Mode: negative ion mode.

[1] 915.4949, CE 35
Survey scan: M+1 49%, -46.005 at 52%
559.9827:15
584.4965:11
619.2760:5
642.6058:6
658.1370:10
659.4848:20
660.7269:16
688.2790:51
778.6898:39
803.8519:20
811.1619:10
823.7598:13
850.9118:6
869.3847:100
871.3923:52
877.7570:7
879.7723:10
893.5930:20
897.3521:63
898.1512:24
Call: Best ion formula, uncertain: C46H75O18-. This scan alone may not settle the call. Much of the strong signal is not assigned to this ion. RT = 91.9 min

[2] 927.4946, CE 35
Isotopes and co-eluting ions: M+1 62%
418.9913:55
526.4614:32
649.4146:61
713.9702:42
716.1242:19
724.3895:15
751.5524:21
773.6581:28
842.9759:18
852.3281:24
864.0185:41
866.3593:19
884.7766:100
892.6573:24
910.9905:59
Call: Best ion formula, uncertain: C47H75O18-. This scan alone may not settle the call. Much of the strong signal is not assigned to this ion. RT = 91.9 min

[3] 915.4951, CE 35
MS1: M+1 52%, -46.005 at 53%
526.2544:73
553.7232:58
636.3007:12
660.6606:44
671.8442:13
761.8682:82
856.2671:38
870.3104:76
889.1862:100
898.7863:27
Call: Best ion formula, uncertain: C46H75O18-. This scan alone may not settle the call. Much of the strong signal is not assigned to this ion. RT = 92.1 min

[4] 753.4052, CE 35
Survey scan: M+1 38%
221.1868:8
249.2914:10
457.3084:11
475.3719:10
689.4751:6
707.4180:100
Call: Tentative formulas, best first: C33H62N4O13P- 0.26. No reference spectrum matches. RT = 90.6 min

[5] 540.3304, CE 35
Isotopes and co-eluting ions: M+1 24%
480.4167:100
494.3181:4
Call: Best ion formula, uncertain: C25H51NO9P-. Much of the strong signal is not assigned to this ion. RT = 92.3 min

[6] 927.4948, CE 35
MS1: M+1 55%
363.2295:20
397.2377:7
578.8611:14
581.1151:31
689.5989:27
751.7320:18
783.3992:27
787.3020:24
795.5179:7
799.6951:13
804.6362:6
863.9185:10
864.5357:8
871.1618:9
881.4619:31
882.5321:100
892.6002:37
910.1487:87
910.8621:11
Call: Best ion formula, uncertain: C47H75O18-. Much of the strong signal is not assigned to this ion. RT = 92.0 min

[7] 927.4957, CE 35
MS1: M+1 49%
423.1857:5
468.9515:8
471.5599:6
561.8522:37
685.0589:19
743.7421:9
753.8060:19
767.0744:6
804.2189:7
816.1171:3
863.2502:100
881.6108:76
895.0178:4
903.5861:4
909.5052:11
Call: Best ion formula, uncertain: C47H75O18-. This scan alone may not settle the call. Much of the strong signal is not assigned to this ion. RT = 91.9 min

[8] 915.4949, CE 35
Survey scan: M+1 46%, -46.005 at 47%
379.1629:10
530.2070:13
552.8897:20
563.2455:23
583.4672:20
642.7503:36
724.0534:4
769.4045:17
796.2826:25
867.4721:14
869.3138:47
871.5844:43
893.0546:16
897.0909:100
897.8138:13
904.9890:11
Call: Best ion formula, uncertain: C46H75O18-. This scan alone may not settle the call. Much of the strong signal is not assigned to this ion. RT = 91.9 min

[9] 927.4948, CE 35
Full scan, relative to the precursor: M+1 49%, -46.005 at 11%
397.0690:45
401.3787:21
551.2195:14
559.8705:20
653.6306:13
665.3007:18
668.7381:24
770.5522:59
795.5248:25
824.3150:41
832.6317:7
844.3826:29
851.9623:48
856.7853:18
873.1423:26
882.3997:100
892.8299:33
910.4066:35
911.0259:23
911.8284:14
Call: Best ion formula, uncertain: C47H75O18-. Much of the strong signal is not assigned to this ion. RT = 92.0 min

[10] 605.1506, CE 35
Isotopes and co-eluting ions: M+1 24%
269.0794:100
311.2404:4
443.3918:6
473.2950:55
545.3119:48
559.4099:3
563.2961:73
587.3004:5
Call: The ion is C28H29O15-. This scan alone may not settle the call. Much of the strong signal is not assigned to this ion. RT = 90.8 min

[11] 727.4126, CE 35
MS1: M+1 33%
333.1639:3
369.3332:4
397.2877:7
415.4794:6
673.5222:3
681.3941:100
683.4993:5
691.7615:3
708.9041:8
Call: Tentative formulas, best first: C47H55N2O5- 0.10. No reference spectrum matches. RT = 90.6 min

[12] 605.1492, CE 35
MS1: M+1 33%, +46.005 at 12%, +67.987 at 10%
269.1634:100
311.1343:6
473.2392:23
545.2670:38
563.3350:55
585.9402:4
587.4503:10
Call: The ion is C28H29O15-. This scan alone may not settle the call. Much of the strong signal is not assigned to this ion. RT = 91.1 min

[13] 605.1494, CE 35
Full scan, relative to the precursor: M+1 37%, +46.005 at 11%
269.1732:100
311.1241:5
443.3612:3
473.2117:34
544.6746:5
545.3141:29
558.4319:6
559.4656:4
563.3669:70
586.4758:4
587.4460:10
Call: The ion is C28H29O15-. This scan alone may not settle the call. Much of the strong signal is not assigned to this ion. RT = 92.4 min

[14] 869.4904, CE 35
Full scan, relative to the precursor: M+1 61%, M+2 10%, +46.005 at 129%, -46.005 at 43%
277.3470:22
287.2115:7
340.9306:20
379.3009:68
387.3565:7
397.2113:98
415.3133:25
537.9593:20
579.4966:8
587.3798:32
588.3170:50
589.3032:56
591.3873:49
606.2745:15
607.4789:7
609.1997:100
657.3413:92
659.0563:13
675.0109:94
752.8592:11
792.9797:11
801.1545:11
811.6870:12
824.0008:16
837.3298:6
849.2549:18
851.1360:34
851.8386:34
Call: Best ion formula, uncertain: C45H73O16-. Much of the strong signal is not assigned to this ion. RT = 90.7 min

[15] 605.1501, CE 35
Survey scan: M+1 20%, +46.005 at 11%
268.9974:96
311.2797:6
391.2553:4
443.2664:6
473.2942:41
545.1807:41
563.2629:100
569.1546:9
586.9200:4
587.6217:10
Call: The ion is C28H29O15-. This scan alone may not settle the call. Much of the strong signal is not assigned to this ion. RT = 92.4 min

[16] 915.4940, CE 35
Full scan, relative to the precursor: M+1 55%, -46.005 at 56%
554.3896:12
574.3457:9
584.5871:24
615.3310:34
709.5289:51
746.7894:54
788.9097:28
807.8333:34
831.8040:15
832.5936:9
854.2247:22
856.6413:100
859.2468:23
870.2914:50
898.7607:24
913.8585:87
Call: Best ion formula, uncertain: C46H75O18-. This scan alone may not settle the call. Much of the strong signal is not assigned to this ion. RT = 92.0 min

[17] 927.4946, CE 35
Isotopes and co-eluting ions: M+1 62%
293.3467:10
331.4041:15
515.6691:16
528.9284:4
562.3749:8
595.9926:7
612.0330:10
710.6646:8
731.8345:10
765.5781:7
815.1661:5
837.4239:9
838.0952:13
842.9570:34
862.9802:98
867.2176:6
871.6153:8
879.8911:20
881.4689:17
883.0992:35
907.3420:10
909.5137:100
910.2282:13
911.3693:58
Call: Best ion formula, uncertain: C47H75O18-. This scan alone may not settle the call. Much of the strong signal is not assigned to this ion. RT = 91.9 min

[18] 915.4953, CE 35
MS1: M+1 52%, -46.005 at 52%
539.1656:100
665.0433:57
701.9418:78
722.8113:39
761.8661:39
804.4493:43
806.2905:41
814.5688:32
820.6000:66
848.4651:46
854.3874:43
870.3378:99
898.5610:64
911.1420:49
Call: Best ion formula, uncertain: C46H75O18-. This scan alone may not settle the call. Much of the strong signal is not assigned to this ion. RT = 92.0 min

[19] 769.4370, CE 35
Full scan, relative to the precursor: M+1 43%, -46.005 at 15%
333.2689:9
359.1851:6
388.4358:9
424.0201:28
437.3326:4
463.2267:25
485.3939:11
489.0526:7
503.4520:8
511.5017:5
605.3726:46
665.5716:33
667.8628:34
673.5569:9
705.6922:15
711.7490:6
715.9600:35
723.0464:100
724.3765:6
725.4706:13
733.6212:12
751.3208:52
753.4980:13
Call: Best ion formula, uncertain: C40H65O14-. Much of the strong signal is not assigned to this ion. RT = 90.7 min

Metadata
Listed for the study as a whole: Petroselinum crispum, blank sample
MS platform: LTQ-FT (Thermo Fisher Scientific)
Sample: cultivar: Paramount; treatment: cultivation shelf grown, 34S labeled; tissue: shoot; organism: Petroselinum crispum
Data set: LC-MS analysis of parsley
Accession: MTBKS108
